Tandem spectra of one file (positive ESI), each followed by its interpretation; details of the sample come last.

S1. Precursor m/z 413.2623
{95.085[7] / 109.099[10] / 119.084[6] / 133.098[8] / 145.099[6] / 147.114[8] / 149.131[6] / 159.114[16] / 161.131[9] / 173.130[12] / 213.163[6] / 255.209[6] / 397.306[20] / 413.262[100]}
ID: Peaks explained: 161.131 C12H17+, 95.085 C7H11+. C24H38NaO4+; most likely C24H38O4 as [M+Na]+. No structure assigned. Likely class: Steroids and steroid derivatives. Estimated probability 0.71. Eluted at 347 s.
Chance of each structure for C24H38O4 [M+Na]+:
- Apocholic acid, CC(CCC(=O)O)C1CCC2=C3CCC4CC(O)CCC4(C)C3CC(O)C21C 0.29
- 7alpha,12alpha-Dihydroxy-5beta-chol-2-en-24-oic Acid, CC(CCC(=O)O)C1CCC2C3C(O)CC4CC=CCC4(C)C3CC(O)C12C 0.05
- none of these 0.66

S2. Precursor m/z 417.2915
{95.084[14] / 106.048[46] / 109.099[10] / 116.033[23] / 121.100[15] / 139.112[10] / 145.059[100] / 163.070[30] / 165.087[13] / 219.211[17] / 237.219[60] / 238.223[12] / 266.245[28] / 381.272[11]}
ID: Peaks explained: 237.219 C16H29O+, 145.059 C5H9N2O3+. C21H41N2O6+; most likely C21H40N2O6 as [M+H]+. No structure assigned. Estimated probability 0.86. Eluted at 382 s.
Chance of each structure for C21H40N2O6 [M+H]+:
- CCCCCCCCCCCCCC(O)CC(=O)NCC(=O)NC(CO)C(=O)O (in silico) 0.17
- CC(C)CCCCCCCCCCC(O)CC(=O)NCC(=O)NC(CO)C(=O)O (in silico) 0.05
- none of these 0.78

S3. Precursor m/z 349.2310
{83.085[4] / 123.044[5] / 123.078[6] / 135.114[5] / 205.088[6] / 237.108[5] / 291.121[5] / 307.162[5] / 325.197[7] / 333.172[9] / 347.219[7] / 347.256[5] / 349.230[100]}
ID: Composition C19H34NaO4+; not identified further. This ion alone may not settle the call. Eluted at 391 s.

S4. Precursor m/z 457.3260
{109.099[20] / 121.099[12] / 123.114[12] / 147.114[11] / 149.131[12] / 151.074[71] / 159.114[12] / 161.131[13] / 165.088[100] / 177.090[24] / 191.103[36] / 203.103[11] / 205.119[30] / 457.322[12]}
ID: Formula candidates: C24H45N2O6+ (96% of fragment height). Eluted at 414 s.

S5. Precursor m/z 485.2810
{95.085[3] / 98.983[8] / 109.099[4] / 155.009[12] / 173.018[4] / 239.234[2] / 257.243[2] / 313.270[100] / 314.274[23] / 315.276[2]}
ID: Peaks explained: 313.270 C19H37O3+, 155.009 C3H8O5P+, 109.099 C8H13+, 98.983 H4O4P+. Probably LPG 16:0, C22H45O9P, as [M+H]+. Estimated probability 0.87. Eluted at 404 s.

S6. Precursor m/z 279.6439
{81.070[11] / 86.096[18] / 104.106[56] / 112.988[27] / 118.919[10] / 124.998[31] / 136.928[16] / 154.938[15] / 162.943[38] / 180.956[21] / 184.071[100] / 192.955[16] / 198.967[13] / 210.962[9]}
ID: Not annotated. Eluted at 386 s.

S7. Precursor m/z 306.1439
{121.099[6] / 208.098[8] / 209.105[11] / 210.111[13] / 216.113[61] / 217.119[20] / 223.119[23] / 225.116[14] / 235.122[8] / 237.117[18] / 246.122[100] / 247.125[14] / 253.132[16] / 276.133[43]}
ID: Formula candidates: C15H20N3O4+ (77% of fragment height). The first would be C15H19N3O4 as [M+H]+. If C15H20N3O4+: fragment formulas: 276.133 C14H18N3O3+, 246.122 C13H16N3O2+, 216.113 C12H14N3O+, 210.111 C11H16NO3+, 209.105 C14H13N2+, 121.099 C9H13+. Neutral losses: CH2O to 276.133, C2H4O2 to 246.122. Eluted at 373 s.

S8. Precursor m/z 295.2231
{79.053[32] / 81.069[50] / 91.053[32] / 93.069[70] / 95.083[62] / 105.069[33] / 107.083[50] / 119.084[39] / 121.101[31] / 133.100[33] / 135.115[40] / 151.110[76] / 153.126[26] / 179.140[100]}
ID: C18H31O3+; most likely C18H30O3 as [M+H]+. No structure assigned. Estimated probability 0.81. Eluted at 406 s.

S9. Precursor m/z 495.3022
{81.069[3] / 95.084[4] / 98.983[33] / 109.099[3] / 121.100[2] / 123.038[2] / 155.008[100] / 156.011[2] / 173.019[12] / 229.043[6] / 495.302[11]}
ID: Main product ions: 155.008 C3H8O5P+, 98.983 H4O4P+. C24H48O8P+; most likely C24H47O8P as [M+H]+. No structure assigned. Estimated probability 0.97. Eluted at 426 s.

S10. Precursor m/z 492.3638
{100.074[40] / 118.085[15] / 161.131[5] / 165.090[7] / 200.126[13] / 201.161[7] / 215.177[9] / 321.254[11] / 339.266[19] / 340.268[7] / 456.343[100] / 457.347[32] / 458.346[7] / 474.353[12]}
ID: Main product ions: 474.353 C29H48NO4+, 456.343 C29H46NO3+, 215.177 C16H23+, 200.126 C10H18NO3+, 118.085 C5H12NO2+, 100.074 C5H10NO+. [M+H]+ of C29H49NO5; probably Val-DCA, CC(C)C(NC(=O)CCC(C)C1CCC2C3CCC4CC(O)CCC4(C)C3CC(O)C12C)C(=O)O or a near isomer. Likely class: Steroids and steroid derivatives. Estimated probability 0.70. Eluted at 344 s.

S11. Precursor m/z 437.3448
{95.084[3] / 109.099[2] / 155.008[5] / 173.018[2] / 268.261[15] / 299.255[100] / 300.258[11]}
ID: Fragment formulas: 299.255 C18H35O3+, 268.261 C17H34NO+. Probably FA 18:2 amide of arginine, C24H44N4O3, as [M+H]+. Estimated probability 0.87. Eluted at 371 s.

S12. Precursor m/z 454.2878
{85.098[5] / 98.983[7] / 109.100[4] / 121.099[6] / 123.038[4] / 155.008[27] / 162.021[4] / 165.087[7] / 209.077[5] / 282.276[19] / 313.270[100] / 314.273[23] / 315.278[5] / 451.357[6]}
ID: Assigned ions: 313.270 C19H37O3+, 282.276 C18H36NO+, 155.008 C3H8O5P+, 98.983 H4O4P+. Probably LPE 16:0, C21H44NO7P, as [M+H]+. Estimated probability 0.78. Eluted at 388 s.

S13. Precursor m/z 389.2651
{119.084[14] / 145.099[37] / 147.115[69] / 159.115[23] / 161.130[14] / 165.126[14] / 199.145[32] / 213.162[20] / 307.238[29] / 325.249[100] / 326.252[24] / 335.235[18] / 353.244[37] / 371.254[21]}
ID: Composition C24H37O4+; not identified further. This scan alone may not settle the call. Estimated probability 0.97. Eluted at 350 s.

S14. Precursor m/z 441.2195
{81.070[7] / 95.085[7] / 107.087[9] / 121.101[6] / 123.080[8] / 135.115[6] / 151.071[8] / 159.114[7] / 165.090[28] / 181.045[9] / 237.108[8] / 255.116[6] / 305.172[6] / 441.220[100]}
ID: Tentative composition C24H34NaO6+. This scan alone may not settle the call. Estimated probability 0.87. Eluted at 415 s.

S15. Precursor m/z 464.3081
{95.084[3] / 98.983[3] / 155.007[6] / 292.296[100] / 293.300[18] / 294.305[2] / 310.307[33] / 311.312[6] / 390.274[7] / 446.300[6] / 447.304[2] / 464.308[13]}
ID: Probably LPE O-18:2, C23H46NO6P, as [M+H]+. This scan alone may not settle the call. Estimated probability 0.70. Eluted at 412 s.

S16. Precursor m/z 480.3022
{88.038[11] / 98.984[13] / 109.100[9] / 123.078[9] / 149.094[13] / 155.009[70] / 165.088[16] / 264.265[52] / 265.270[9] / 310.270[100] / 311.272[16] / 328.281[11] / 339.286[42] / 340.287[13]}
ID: Tentatively the lipid LPE 18:1 (C23H46NO7P, [M+H]+). This scan alone may not settle the call. Estimated probability 0.67. Eluted at 396 s.

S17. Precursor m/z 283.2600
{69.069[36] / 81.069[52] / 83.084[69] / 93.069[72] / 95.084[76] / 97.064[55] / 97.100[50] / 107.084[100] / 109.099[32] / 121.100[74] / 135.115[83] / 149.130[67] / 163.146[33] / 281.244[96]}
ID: Main product ions: 135.115 C10H15+, 107.084 C8H11+. Composition C18H35O2+; not identified further. Estimated probability 1.00. Eluted at 431 s.

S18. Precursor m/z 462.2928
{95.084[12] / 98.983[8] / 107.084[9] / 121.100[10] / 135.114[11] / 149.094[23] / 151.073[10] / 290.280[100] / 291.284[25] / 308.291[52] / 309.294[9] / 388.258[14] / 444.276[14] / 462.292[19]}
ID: Fragments: 308.291 C20H38NO+, 290.280 C20H36N+. Probably LPE O-18:3, C23H44NO6P, as [M+H]+. Estimated probability 0.84. Eluted at 390 s.

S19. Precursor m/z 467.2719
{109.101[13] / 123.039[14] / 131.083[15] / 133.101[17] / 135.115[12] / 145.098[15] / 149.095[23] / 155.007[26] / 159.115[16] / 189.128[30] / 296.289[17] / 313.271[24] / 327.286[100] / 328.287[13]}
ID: Tentative composition C22H44O8P+. This scan alone may not settle the call. Estimated probability 0.72. Eluted at 404 s.

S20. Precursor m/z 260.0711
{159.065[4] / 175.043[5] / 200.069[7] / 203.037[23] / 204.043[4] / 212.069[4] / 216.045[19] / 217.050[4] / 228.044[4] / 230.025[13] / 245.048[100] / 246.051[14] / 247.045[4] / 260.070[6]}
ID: C14H14NO2S+; most likely C14H13NO2S as [M+H]+. No structure assigned. Estimated probability 0.88. Eluted at 358 s.

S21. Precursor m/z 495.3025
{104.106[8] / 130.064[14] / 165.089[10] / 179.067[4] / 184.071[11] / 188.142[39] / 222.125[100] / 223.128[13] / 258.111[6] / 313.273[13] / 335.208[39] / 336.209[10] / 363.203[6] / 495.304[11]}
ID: Tentative composition C29H40N3O4+. The selected precursor is its M+1 isotope peak. Estimated probability 0.78. Eluted at 385 s.

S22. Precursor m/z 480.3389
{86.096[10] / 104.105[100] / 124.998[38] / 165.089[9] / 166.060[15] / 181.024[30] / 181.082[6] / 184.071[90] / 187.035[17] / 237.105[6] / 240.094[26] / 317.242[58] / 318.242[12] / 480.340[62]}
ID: Main product ions: 184.071 C5H15NO4P+, 181.024 C5H10O5P+, 124.998 C2H6O4P+, 104.105 C5H14NO+. C24H51NO6P+; most likely C24H50NO6P as [M+H]+. No structure assigned. Estimated probability 0.94. Eluted at 412 s.

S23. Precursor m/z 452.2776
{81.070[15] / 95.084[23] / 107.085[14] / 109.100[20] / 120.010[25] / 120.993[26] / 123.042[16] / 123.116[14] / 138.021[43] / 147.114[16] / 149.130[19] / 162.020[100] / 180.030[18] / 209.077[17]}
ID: Peaks explained: 162.020 C5H8NO3S+, 149.130 C11H17+, 138.021 C3H8NO3S+, 120.010 C3H6NO2S+, 109.100 C8H13+, 95.084 C7H11+. Tentatively CC(=O)NC(CS(=O)CC=C(C)CCC=C(C)CCC=C(C)CCC=C(C)C)C(=O)O (C25H41NO4S, [M+H]+). Estimated probability 0.53. Eluted at 418 s.
Chance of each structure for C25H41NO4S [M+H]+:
- CC(=O)NC(CS(=O)CC=C(C)CCC=C(C)CCC=C(C)CCC=C(C)C)C(=O)O 0.53
- none of these 0.47

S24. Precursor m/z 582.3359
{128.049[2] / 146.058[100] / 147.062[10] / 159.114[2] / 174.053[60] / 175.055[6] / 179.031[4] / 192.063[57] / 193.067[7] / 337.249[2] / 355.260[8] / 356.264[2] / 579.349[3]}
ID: Fragment formulas: 355.260 C24H35O2+, 192.063 C10H10NO3+, 179.031 C9H7O4+, 174.053 C10H8NO2+, 146.058 C9H8NO+. Tentative composition C34H48NO7+. Estimated probability 0.51. Eluted at 350 s.

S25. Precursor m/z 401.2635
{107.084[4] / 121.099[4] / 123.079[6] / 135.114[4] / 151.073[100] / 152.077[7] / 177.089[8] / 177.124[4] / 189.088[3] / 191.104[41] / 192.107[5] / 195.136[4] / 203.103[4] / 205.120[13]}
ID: Main product ions: 205.120 C13H17O2+, 191.104 C12H15O2+, 177.089 C11H13O2+, 151.073 C9H11O2+. Tentatively 11'-carboxy-gamma-tocotrienol, CC(=CCCC1(C)CCc2cc(O)c(C)c(C)c2O1)CCC=C(C)CCC(=O)O (C25H36O4, [M+H]+). Estimated probability 0.56. Eluted at 425 s.
Chance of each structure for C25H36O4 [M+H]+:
- 11'-carboxy-gamma-tocotrienol, CC(=CCCC1(C)CCc2cc(O)c(C)c(C)c2O1)CCC=C(C)CCC(=O)O 0.56
- none of these 0.44

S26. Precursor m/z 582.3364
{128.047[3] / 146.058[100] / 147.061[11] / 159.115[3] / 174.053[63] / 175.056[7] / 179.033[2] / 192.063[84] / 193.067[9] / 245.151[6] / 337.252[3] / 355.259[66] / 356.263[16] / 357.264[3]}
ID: Tentative composition C34H48NO7+. This ion alone may not settle the call. Estimated probability 0.52. Eluted at 372 s.

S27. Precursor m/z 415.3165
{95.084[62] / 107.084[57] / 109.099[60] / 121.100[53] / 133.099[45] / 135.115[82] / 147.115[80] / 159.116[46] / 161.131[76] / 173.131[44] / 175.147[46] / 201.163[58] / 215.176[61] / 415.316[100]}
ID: Composition C27H43O3+; not identified further. This scan alone may not settle the call. Estimated probability 0.96. Eluted at 361 s.

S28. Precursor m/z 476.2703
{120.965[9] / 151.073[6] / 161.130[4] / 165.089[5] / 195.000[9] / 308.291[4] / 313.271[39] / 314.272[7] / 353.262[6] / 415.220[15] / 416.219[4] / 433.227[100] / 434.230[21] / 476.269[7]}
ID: Fragments: 433.227 C19H39NaO7P+, 416.219 C18H36NNaO6P+, 415.220 C19H37NaO6P+, 353.262 C19H38NaO4+, 313.271 C19H37O3+. Tentatively the lipid LPE 16:0 (C21H44NO7P, [M+Na]+). Estimated probability 0.59. Eluted at 392 s.

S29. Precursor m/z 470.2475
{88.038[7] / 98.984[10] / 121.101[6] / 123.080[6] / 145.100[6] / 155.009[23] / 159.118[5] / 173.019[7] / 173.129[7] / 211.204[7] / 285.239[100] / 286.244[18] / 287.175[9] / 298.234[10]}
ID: Main product ions: 298.234 C17H32NO3+, 285.239 C17H33O3+, 155.009 C3H8O5P+. Tentatively the lipid LPS 14:0 (C20H40NO9P, [M+H]+). Estimated probability 0.56. Eluted at 353 s.

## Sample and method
Species: Mus musculus
Mass spectrometer: maXis
Preparation in this study: Fecal samples extracted with methanol; C18 reversed-phase UHPLC, Bruker maXis Impact, positive polarity LC-MS/MS.
Material: feces
Method: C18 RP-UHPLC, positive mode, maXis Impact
Extract: methanol
Dataset: SEED Mouse Fecal
MassIVE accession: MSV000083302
